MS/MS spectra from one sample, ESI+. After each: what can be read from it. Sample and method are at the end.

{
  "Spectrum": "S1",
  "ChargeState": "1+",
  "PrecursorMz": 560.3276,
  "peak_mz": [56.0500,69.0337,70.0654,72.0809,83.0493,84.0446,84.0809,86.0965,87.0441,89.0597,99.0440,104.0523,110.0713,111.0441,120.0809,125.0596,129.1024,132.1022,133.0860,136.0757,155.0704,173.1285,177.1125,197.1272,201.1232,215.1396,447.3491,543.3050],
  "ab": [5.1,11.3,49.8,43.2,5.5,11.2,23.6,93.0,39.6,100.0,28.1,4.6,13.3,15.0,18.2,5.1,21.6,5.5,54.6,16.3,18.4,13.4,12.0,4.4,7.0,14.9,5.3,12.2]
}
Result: Composition C24H50NO13+; not identified further. This scan alone may not settle the call. tR 172 s.

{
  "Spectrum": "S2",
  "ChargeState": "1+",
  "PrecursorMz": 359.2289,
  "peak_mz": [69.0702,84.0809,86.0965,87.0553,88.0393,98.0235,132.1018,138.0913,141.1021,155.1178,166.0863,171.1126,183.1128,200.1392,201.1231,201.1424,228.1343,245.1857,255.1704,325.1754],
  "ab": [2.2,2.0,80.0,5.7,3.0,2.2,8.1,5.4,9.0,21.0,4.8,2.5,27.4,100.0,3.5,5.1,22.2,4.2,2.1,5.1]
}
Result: Assigned ions: 228.1343 C10H18N3O3+, 200.1392 C9H18N3O2+, 183.1128 C9H15N2O2+, 155.1178 C8H15N2O+, 141.1021 C7H13N2O+, 86.0965 C5H12N+. Tentatively Asn-Leu-Ile, CCC(C)C(NC(=O)C(CC(C)C)NC(=O)C(N)CC(N)=O)C(=O)O or a related isomer (C16H30N4O5, [M+H]+). Class: Polypeptides. tR 161 s.

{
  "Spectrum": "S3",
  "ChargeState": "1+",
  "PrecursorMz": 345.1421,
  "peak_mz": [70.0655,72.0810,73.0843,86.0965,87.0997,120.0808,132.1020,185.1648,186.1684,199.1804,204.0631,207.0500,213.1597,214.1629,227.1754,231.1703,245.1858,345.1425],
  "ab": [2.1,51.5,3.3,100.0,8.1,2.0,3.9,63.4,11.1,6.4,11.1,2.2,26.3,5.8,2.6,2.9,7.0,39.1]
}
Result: Best ion formula, uncertain: C14H17N8O3+. Possibly formed in the source. tR 172 s.

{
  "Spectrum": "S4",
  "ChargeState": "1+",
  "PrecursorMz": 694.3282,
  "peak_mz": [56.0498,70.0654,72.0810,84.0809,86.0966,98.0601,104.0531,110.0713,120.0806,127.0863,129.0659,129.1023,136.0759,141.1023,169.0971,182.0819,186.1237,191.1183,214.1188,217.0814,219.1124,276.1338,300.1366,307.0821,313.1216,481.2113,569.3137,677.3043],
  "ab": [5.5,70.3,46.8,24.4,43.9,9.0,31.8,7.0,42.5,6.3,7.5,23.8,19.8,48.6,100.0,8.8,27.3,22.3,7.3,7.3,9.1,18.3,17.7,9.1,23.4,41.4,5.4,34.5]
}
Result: Precursor loses NH3 to 677.3043. Best ion formula, uncertain: C26H57NNaO16S+. Another ion of the same compound would help confirm this. tR 169 s.

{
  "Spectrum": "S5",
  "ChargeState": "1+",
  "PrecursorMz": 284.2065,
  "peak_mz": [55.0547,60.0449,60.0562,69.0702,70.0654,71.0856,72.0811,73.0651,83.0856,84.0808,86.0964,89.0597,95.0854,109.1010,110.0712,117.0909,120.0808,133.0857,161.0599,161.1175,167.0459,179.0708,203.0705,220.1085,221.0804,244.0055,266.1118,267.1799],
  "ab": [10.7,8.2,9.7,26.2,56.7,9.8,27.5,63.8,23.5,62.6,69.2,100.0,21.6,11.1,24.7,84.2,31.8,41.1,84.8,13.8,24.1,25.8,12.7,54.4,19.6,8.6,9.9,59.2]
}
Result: Precursor loses NH3 to 267.1799. Composition C12H30NO6+; not identified further. This scan alone may not settle the call. tR 155 s.

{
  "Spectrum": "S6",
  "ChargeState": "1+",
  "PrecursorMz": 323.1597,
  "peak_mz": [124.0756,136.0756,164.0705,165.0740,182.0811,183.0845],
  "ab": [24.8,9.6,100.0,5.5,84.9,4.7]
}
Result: Best ion formula, uncertain: C16H23N2O5+. tR 170 s.

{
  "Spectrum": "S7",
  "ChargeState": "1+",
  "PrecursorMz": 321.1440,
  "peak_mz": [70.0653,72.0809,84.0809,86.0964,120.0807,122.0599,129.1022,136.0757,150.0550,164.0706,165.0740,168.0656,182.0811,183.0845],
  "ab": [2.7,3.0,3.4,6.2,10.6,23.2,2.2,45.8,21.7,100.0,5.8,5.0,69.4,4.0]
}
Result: C16H21N2O5+; most likely C16H20N2O5 as [M+H]+. No structure assigned. This scan alone may not settle the call. tR 159 s.
Candidates for C16H20N2O5 [M+H]+, with the chance of each: CC(=O)NC(Cc1ccc(O)cc1)C(=O)N1CCCC1C(=O)O (in silico) (0.05); O=C(O)C(Cc1ccccc1)NCC(=O)N1CCCC1C(=O)O (in silico) (0.05); Z-ala-pro-oh, CC(NC(=O)OCc1ccccc1)C(=O)N1CCCC1C(=O)O (0.03); something else (0.87)

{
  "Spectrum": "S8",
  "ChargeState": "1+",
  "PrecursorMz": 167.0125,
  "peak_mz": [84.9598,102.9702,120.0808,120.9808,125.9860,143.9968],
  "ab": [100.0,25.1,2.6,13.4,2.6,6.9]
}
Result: Likely inorganic or metal-containing ion. tR 159 s.

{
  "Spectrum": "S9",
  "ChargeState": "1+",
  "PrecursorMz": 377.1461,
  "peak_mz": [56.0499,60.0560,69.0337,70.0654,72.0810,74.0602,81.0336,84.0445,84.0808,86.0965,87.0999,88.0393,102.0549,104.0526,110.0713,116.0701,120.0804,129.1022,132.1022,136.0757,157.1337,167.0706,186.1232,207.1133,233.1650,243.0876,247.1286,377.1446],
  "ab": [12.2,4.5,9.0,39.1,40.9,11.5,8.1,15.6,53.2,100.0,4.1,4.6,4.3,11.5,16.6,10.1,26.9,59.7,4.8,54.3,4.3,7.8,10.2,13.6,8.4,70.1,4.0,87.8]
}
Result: Peaks explained: 243.0876 C12H11N4O2+, 129.1022 C6H13N2O+, 86.0965 C5H12N+. Tentatively Riboflavin, Cc1cc2nc3c(=O)[nH]c(=O)nc-3n(CC(O)C(O)C(O)CO)c2cc1C (C17H20N4O6, [M+H]+). tR 151 s.
Candidates for C17H20N4O6 [M+H]+, with the chance of each: Riboflavin, Cc1cc2nc3c(=O)[nH]c(=O)nc-3n(CC(O)C(O)C(O)CO)c2cc1C (0.69); Cc1cccc2c1nc1c(=O)n(C)c(=O)nc-1n2CC(O)C(O)C(O)CO (0.06); Cc1cc2nc3[nH]c(=O)n(CC(O)C(O)C(O)CO)c(=O)c3nc2cc1C (0.06); Cc1cc2nc(-c3nnco3)c(=O)n(CC(O)C(O)C(O)CO)c2cc1C (0.06); something else (0.13)

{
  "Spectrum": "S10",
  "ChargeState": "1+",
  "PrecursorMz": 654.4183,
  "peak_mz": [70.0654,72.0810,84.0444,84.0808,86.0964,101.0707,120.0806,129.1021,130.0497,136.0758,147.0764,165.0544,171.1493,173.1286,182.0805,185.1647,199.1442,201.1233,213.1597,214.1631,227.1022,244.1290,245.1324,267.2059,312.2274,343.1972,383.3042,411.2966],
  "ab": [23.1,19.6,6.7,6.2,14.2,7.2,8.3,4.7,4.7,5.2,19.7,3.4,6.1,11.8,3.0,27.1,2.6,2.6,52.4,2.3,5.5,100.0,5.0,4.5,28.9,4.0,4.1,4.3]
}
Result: Small ions: 173.1286 C8H17N2O2+, 147.0764 C5H11N2O3+, 86.0964 C5H12N+, 72.0810 C4H10N+, 70.0654 C4H8N+. Often a marker: 70.0654 (proline immonium); isomers are possible. tR 171 s.

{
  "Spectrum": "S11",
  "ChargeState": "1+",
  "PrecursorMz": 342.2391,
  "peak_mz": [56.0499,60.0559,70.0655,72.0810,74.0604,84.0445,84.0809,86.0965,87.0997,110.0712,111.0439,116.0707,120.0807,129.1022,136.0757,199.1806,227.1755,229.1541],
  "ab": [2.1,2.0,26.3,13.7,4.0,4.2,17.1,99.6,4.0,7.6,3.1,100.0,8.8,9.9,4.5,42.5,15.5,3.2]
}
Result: Peaks explained: 227.1755 C12H23N2O2+, 199.1806 C11H23N2O+, 116.0707 C5H10NO2+, 86.0965 C5H12N+, 84.0809 C5H10N+, 70.0655 C4H8N+. Tentatively Ile-Ile-Pro, CCC(C)C(N)C(=O)NC(C(=O)N1CCCC1C(=O)O)C(C)CC or a related isomer (C17H31N3O4, [M+H]+). tR 154 s.
Candidates for C17H31N3O4 [M+H]+, with the chance of each: Ile-Ile-Pro, CCC(C)C(N)C(=O)NC(C(=O)N1CCCC1C(=O)O)C(C)CC (0.25); Ile-Leu-Pro, CCC(C)C(N)C(=O)NC(CC(C)C)C(=O)N1CCCC1C(=O)O (0.08); Leu-Ile-Pro, CCC(C)C(NC(=O)C(N)CC(C)C)C(=O)N1CCCC1C(=O)O (0.05); Leu-Leu-Pro, CC(C)CC(N)C(=O)NC(CC(C)C)C(=O)N1CCCC1C(=O)O (0.05); something else (0.57)

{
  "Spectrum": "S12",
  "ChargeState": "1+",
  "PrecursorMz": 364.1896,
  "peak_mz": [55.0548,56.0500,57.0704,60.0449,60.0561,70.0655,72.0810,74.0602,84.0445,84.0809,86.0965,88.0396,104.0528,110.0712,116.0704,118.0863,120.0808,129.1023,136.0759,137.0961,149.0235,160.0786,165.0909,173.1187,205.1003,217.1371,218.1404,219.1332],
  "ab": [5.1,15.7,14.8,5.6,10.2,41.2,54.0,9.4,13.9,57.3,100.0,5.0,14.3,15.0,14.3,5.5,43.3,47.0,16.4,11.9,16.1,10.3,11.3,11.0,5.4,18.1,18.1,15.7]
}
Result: Small ions: 129.1023 C6H13N2O+, 120.0808 C8H10N+, 86.0965 C5H12N+, 84.0809 C5H10N+, 72.0810 C4H10N+. Often a marker: 120.0808 (phenylalanine immonium), 86.0965 (leucine or isoleucine immonium), 84.0809 (lysine or pipecolate immonium); isomers are possible. Formula candidates: C15H30N3O5S+ (97% of fragment height). tR 155 s.

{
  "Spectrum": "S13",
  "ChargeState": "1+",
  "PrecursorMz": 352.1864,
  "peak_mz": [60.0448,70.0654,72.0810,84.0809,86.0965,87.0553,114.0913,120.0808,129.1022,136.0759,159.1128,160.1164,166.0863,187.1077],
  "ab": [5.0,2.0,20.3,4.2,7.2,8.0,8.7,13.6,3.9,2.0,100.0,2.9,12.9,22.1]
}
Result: Tentatively Val-Ser-Phe, CC(C)C(N)C(=O)NC(CO)C(=O)NC(Cc1ccccc1)C(=O)O or a related isomer (C17H25N3O5, [M+H]+). tR 147 s.
Candidates for C17H25N3O5 [M+H]+, with the chance of each: Val-Ser-Phe, CC(C)C(N)C(=O)NC(CO)C(=O)NC(Cc1ccccc1)C(=O)O (0.68); Ser-Val-Phe, CC(C)C(NC(=O)C(N)CO)C(=O)NC(Cc1ccccc1)C(=O)O (0.04); something else (0.28)

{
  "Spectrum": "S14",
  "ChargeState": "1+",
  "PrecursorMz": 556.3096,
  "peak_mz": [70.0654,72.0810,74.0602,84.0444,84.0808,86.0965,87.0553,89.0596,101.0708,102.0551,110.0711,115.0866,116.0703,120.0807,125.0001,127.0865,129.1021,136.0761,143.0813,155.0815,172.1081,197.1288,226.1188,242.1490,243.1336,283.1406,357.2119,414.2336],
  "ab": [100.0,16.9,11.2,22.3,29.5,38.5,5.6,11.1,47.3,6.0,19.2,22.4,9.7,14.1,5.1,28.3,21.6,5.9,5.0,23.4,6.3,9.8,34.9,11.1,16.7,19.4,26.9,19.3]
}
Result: C24H42N7O8+; most likely C24H41N7O8 as [M+H]+. No structure assigned. This scan alone may not settle the call. tR 145 s.

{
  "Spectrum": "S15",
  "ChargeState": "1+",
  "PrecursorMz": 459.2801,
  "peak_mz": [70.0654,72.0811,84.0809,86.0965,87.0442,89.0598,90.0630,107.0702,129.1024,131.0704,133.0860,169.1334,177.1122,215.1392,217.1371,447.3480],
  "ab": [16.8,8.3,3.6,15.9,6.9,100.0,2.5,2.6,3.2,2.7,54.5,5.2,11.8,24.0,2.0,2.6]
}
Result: Small ions: 133.0860 C6H13O3+, 89.0598 C4H9O2+, 86.0965 C5H12N+, 72.0811 C4H10N+, 70.0654 C4H8N+. Often a marker: 133.0860 (polyethylene glycol unit), 89.0598 (polyethylene glycol unit), 86.0965 (leucine or isoleucine immonium); isomers are possible. tR 167 s.

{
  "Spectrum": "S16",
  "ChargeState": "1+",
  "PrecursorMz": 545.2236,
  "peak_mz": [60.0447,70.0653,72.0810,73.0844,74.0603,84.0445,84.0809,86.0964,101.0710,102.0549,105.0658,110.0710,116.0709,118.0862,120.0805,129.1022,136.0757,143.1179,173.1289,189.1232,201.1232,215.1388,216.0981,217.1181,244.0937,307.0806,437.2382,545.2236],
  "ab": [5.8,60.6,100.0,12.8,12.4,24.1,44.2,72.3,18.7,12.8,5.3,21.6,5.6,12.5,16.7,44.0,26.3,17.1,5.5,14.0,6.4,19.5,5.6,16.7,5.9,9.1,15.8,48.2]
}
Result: Small ions: 129.1022 C6H13N2O+, 86.0964 C5H12N+, 84.0809 C5H10N+, 72.0810 C4H10N+, 70.0653 C4H8N+. Often a marker: 86.0964 (leucine or isoleucine immonium), 84.0809 (lysine or pipecolate immonium), 70.0653 (proline immonium); isomers are possible. tR 150 s.

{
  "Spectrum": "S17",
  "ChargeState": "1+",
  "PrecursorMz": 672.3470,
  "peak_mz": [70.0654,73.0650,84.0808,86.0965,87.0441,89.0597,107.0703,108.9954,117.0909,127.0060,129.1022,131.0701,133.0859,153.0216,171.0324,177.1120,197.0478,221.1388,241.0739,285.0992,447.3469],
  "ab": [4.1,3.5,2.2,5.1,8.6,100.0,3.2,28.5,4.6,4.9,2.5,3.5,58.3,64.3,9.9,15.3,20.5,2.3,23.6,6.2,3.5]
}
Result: C26H58NO16S+; most likely C26H54O16S as [M+NH4]+. No structure assigned. tR 169 s.
Candidates for C26H54O16S [M+NH4]+, with the chance of each: O=S(=O)(O)CCOCCOCCOCCOCCOCCOCCOCCOCCOCCOCCOCCOCCO (in silico) (0.16); something else (0.84)

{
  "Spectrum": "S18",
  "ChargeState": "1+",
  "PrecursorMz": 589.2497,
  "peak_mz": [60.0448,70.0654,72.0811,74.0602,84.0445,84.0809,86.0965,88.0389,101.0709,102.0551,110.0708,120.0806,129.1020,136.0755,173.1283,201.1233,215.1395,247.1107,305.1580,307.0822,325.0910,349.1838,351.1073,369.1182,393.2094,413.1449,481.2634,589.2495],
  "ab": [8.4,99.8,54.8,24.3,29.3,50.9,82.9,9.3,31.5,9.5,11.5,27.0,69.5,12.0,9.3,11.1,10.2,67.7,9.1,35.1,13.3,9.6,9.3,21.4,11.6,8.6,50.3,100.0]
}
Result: Small ions: 101.0709 C4H9N2O+, 86.0965 C5H12N+, 84.0809 C5H10N+, 72.0811 C4H10N+, 70.0654 C4H8N+. Often a marker: 86.0965 (leucine or isoleucine immonium), 84.0809 (lysine or pipecolate immonium), 70.0654 (proline immonium); isomers are possible. Formula candidates: C28H37N4O10+ (100% of fragment height). tR 157 s.

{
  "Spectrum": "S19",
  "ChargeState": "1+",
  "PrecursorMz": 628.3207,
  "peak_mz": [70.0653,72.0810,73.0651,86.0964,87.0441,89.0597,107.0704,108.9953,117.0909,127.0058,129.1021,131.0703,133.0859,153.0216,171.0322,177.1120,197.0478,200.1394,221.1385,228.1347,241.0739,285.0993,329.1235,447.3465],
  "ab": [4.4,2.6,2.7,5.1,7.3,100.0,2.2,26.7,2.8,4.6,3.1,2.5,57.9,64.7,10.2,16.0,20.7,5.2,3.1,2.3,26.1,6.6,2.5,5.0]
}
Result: Small ions: 133.0859 C6H13O3+, 89.0597 C4H9O2+, 87.0441 C4H7O2+, 86.0964 C5H12N+. Often a marker: 133.0859 (polyethylene glycol unit), 89.0597 (polyethylene glycol unit); isomers are possible. tR 163 s.

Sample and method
Organism or sample type: Homo sapiens
MS platform: Q Exactive
Preparation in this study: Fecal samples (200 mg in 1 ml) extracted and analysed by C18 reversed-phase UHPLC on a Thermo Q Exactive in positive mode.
Run details: material: stool; treatment: stored in buffer; method: C18 RP UHPLC positive, Q Exactive
Data set: Neurogerm Core buffer-stored samples.
Tags: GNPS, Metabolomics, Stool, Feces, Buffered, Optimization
